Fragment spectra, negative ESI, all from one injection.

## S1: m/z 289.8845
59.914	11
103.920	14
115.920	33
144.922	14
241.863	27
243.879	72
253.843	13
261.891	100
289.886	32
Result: Reads as inorganic or metal-containing ion. Eluted at 219 s. CE 40.

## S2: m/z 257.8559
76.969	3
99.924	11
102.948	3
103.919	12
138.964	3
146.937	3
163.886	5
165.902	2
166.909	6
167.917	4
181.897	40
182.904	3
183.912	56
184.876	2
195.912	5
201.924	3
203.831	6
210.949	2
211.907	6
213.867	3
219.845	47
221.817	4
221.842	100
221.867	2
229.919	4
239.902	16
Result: Reads as inorganic or metal-containing ion. The spectrum may be mixed. Eluted at 219 s. CE 40.

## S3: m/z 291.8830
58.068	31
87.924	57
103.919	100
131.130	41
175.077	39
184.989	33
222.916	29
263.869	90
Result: Reads as inorganic or metal-containing ion. A better scan would help confirm this. Eluted at 219 s. CE 40.

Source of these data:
Organism or sample type: Edwardsiella tarda
MS platform: Agilent 6470A
Treatment: control (no arginine)
Strain: ATCC 15947
Medium: M9 minimal medium
Material: Bacterial cells
Time: 5 h
This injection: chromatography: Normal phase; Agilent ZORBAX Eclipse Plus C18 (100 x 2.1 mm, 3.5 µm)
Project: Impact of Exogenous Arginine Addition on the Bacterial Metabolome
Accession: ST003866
